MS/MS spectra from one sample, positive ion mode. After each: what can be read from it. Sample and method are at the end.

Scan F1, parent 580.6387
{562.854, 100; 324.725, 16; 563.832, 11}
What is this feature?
Best ion formula, uncertain: C39H82NO+. RT 4277 s.

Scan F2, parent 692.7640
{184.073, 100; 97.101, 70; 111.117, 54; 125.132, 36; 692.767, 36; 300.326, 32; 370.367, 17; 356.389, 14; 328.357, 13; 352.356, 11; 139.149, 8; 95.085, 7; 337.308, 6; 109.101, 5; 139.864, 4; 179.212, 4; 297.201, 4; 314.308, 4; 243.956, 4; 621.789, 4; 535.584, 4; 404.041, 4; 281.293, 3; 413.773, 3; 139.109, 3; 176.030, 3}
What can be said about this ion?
Fragments with one fitting formula: 139.149 C10H19+, 125.132 C9H17+, 111.117 C8H15+, 97.101 C7H13+, 95.085 C7H11+. Formula: undetermined. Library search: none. RT 4281 s.

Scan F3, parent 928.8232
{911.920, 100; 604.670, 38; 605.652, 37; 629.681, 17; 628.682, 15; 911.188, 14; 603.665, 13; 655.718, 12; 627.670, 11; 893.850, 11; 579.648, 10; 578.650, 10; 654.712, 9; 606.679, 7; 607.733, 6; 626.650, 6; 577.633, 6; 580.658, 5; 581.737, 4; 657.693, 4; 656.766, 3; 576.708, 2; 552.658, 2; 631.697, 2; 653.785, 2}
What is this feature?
Best ion formula, uncertain: C59H108NO6+. The selected precursor is its M+2 isotope peak. RT 4283 s.

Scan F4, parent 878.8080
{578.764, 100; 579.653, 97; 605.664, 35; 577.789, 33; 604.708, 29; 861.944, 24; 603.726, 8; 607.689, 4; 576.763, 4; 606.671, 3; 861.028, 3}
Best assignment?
Best ion formula, uncertain: C55H106NO6+. The selected precursor is its M+2 isotope peak. RT 4289 s.

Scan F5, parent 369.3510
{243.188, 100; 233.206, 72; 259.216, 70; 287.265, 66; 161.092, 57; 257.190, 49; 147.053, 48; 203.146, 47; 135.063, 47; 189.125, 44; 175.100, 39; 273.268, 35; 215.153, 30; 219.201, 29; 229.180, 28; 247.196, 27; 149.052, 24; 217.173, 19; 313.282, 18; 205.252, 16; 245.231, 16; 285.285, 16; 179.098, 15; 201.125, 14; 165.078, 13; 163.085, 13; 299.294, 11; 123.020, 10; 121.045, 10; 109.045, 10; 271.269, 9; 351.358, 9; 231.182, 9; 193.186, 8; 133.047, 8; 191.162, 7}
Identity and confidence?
Ion formula C27H45+; adduct and structure open. A better scan would help confirm this. Some main peaks are unassigned, so the spectrum may be mixed. RT 4291 s.

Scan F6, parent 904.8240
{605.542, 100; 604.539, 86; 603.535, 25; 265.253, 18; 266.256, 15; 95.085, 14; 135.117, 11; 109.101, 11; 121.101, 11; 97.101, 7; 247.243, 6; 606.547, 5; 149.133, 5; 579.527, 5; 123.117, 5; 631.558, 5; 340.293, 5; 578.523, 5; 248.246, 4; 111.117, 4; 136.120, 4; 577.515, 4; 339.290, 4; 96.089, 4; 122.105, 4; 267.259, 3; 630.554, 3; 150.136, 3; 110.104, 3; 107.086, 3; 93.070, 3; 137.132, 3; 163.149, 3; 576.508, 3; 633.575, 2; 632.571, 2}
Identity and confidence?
Ion formula C57H108NO6+; adduct and structure open. The selected precursor is its M+2 isotope peak. RT 4294 s.

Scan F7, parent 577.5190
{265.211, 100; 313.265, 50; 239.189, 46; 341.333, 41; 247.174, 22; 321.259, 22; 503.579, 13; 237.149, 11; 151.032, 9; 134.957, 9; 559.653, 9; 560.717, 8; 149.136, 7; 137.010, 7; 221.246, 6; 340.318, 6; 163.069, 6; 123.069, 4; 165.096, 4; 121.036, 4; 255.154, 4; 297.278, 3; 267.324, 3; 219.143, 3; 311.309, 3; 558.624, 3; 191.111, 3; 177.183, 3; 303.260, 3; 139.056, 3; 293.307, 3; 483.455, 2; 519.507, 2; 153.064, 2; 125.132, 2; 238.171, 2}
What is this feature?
Best ion formula, uncertain: C37H69O4+. RT 4297 s.

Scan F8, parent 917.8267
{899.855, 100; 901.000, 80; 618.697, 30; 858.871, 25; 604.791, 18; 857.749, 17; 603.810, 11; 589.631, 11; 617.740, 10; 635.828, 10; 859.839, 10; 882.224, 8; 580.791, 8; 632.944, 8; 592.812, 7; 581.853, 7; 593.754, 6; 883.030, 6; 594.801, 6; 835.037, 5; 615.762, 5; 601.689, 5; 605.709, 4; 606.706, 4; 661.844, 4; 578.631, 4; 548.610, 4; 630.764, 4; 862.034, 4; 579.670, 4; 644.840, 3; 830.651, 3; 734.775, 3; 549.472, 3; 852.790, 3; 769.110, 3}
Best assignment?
Best ion formula, uncertain: C57H109N2O6+. Another ion of the same compound would help confirm this. RT 4300 s.

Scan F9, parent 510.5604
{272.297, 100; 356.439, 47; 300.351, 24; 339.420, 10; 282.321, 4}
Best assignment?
Best ion formula, uncertain: C34H72NO+. RT 4303 s.

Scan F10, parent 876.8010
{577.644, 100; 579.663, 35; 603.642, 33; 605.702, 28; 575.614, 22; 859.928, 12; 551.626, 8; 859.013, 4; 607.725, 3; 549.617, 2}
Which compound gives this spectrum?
Best ion formula, uncertain: C55H106NO6+. RT 4312 s.

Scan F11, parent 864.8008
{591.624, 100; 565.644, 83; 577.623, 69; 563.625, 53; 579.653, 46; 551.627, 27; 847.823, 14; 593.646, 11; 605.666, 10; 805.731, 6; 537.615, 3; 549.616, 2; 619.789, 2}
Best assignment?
Best ion formula, uncertain: C54H106NO6+. A better scan would help confirm this. RT 4314 s.

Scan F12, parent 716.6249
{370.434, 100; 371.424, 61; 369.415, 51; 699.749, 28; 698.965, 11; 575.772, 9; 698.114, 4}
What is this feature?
Best ion formula, uncertain: C49H80NO2+. The selected precursor is its M+2 isotope peak. RT 4317 s.

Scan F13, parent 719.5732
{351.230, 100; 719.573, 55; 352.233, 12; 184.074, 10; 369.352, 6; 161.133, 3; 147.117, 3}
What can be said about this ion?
Probably CE 22:6, C49H76O2, as [M+Na]+. RT 4317 s.
Annotated peaks: 351.230 C22H32NaO2+ | 369.352 C27H45+ | 719.573 C49H76NaO2+ precursor

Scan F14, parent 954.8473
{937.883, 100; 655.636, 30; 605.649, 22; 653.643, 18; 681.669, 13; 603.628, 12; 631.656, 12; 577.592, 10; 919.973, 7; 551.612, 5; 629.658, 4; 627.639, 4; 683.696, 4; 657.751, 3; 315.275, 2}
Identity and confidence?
Best ion formula, uncertain: C61H112NO6+. RT 4320 s.

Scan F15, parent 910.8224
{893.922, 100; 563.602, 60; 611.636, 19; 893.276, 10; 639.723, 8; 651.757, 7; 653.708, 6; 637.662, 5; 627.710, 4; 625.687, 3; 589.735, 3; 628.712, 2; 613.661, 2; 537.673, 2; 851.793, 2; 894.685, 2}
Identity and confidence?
Best ion formula, uncertain: C59H108NO5+. RT 4321 s.

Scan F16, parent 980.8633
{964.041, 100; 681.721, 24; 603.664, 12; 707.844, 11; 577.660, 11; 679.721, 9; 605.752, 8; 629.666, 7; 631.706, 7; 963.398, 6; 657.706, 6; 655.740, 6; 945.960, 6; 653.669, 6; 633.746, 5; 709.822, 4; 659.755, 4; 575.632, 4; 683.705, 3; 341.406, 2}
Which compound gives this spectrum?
Best ion formula, uncertain: C63H114NO6+. Some main peaks are unassigned, so the spectrum may be mixed. RT 4325 s.

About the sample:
Organism: Homo sapiens
Acquired on: LTQ Orbitrap Velos
Treatment: mock infection (no virus)
Time: 48 h
Method: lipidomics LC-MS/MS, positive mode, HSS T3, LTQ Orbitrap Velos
Material: primary lung fibroblasts
Dataset: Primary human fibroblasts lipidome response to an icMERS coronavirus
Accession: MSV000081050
